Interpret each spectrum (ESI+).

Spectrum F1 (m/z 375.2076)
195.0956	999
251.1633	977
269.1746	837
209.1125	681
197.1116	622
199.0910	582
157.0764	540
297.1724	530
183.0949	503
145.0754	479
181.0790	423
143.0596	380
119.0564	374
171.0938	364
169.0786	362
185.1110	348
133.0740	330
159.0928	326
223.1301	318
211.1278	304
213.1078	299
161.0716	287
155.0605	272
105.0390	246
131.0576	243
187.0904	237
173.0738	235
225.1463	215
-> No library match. Formula: undetermined. Low-mass fragments fit 157.0764 C10H9N2+. Retention 3.3 min.

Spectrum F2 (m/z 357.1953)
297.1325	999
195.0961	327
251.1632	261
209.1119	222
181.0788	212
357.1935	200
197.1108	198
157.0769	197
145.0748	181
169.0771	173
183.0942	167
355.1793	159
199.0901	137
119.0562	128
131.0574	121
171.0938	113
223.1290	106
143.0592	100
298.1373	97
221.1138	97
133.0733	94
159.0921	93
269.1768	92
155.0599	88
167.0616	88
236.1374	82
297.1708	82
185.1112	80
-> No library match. Formula: undetermined. Retention 3.3 min.

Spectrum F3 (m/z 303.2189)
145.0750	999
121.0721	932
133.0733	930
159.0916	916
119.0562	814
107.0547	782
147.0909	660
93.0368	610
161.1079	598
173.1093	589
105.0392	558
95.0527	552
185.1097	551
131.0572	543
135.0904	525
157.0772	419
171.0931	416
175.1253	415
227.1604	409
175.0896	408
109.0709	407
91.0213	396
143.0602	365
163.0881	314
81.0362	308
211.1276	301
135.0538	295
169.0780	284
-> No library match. Formula: undetermined. Low-mass fragments fit 161.1079 C10H13N2+, 143.0602 C9H7N2+. Retention 3.4 min.

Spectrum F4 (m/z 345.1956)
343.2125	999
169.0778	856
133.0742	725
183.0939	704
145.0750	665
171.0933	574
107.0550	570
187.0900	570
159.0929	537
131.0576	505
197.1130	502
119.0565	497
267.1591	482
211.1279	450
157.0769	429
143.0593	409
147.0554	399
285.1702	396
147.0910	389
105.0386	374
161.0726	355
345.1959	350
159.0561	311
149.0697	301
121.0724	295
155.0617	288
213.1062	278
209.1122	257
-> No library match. Formula: undetermined. Retention 3.5 min.

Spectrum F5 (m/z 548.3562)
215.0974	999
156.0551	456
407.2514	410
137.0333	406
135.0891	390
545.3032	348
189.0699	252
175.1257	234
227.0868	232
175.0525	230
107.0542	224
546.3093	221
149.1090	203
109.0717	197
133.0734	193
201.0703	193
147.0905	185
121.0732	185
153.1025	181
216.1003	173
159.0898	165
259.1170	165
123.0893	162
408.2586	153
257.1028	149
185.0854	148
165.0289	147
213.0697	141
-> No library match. Formula: undetermined. Low-mass fragments fit 165.0289 C7H5N2O3+, 156.0551 C9H6N3+, 153.1025 C8H13N2O+. Retention 3.3 min.

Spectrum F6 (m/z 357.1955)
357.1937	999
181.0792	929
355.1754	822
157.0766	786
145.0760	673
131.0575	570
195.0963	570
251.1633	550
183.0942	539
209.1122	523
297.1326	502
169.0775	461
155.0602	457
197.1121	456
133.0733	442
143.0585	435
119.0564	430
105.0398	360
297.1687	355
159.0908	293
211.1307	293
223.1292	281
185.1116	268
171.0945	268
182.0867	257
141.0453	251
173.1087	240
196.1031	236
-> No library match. Formula: undetermined. Low-mass fragments fit 157.0766 C10H9N2+, 145.0760 C9H9N2+, 141.0453 C9H5N2+. Retention 3.2 min.

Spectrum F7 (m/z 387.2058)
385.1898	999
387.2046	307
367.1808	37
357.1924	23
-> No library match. Candidate ion formulas, none certain: C21H33NaO3P+ (score 0.08, explains 74%). Retention 3.2 min.

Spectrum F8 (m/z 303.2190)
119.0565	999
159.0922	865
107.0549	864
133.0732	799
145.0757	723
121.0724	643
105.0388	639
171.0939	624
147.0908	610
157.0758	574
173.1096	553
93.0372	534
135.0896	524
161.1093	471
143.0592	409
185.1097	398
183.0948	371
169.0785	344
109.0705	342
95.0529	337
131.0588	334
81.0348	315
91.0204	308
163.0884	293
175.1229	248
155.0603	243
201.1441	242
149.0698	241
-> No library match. Formula: undetermined. Low-mass fragments fit 157.0758 C10H9N2+, 145.0757 C9H9N2+. Retention 3.2 min.

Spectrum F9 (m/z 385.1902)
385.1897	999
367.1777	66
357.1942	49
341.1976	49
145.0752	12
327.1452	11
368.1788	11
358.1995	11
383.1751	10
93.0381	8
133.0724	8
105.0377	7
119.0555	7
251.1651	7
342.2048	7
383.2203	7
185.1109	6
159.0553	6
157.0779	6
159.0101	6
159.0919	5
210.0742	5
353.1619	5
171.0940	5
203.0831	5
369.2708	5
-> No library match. Formula: undetermined. Precursor loses H2O to 367.1777, CO to 357.1942. Retention 3.5 min.

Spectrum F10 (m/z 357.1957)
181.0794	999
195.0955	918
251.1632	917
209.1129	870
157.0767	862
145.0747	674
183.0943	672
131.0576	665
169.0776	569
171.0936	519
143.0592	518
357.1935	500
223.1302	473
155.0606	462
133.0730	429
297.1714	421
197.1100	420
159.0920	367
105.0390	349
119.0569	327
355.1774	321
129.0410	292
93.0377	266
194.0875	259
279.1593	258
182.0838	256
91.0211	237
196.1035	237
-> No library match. Formula: undetermined. Retention 3.2 min.

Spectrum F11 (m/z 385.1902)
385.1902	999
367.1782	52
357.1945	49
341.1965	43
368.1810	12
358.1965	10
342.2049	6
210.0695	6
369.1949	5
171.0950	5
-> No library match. Formula: undetermined. Precursor loses H2O to 367.1782, CO to 357.1945. Retention 3.4 min.

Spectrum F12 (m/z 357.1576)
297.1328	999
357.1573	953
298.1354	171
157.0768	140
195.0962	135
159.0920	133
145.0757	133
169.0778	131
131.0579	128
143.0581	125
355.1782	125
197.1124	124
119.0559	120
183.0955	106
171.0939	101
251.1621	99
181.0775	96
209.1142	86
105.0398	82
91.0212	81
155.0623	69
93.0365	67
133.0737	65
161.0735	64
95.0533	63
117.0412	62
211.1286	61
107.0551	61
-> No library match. Formula: undetermined. Low-mass fragments fit 145.0757 C9H9N2+. Retention 3.4 min.

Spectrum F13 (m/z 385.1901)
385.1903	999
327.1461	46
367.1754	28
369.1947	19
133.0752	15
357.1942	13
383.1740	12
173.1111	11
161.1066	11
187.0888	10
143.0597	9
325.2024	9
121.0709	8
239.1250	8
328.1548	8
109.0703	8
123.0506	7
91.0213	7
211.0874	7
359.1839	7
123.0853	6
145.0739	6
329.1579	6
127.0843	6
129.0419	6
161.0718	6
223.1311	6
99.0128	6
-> Ion formula probably C25H25N2O2+. This scan alone may not settle the call. Retention 3.2 min.

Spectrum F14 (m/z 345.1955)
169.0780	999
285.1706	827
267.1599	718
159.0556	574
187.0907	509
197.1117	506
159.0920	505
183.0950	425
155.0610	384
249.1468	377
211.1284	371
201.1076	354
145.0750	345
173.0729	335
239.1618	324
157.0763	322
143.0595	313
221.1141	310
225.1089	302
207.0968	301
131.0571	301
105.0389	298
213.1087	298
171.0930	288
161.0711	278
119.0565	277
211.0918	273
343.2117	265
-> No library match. Formula: undetermined. Low-mass fragments fit 157.0763 C10H9N2+, 155.0610 C10H7N2+. Retention 3.4 min.

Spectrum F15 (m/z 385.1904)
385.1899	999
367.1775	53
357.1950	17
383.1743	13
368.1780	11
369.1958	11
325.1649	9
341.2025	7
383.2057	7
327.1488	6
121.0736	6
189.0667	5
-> Ion formula probably C25H25N2O2+. This scan alone may not settle the call. Retention 3.2 min.

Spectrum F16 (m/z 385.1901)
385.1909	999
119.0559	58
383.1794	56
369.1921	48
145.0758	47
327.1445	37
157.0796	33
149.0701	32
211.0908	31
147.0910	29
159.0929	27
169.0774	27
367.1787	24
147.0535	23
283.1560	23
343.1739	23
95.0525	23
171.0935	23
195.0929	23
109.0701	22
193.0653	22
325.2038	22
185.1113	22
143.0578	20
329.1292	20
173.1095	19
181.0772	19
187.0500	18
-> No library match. Formula: undetermined. Precursor loses H2O to 367.1787. Low-mass fragments fit 145.0758 C9H9N2+. Retention 3.3 min.

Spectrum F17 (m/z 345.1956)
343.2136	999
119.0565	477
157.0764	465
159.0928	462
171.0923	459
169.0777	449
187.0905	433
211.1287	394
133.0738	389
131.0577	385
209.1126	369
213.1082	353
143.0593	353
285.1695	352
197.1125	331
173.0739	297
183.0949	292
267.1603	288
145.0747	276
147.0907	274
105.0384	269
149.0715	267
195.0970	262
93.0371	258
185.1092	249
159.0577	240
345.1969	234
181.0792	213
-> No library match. Formula: undetermined. Low-mass fragments fit 171.0923 C11H11N2+, 157.0764 C10H9N2+. Retention 3.2 min.

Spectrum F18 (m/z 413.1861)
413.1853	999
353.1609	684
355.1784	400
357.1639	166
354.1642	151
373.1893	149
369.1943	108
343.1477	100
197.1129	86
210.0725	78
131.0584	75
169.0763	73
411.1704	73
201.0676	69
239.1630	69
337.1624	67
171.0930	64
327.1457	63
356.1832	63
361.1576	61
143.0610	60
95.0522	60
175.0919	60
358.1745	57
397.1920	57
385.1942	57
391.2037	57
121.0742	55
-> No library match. Formula: undetermined. Precursor loses CO2 to 369.1943. Retention 3.4 min.

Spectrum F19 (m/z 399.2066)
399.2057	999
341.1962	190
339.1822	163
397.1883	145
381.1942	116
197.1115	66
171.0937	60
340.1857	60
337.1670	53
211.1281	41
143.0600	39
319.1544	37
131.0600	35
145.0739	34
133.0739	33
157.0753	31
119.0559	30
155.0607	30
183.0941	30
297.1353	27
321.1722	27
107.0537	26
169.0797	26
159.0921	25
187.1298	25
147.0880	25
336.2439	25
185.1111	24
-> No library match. Formula: undetermined. Precursor loses H2O to 381.1942. Low-mass fragments fit 143.0600 C9H7N2+, 131.0600 C8H7N2+. Retention 3.4 min.

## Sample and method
Source: Sarcophyton glaucum
Acquired on: maXis
Method: C18 reverse phase, ESI positive, maXis
Material: soft coral tissue, dried
Extract: dichloromethane-methanol (1:1)
Genotype: clade F
Latitude and longitude as deposited: 7.27 N, 134.53 E
Project: Sarcophyton coral samples from Palau
Keywords: coral
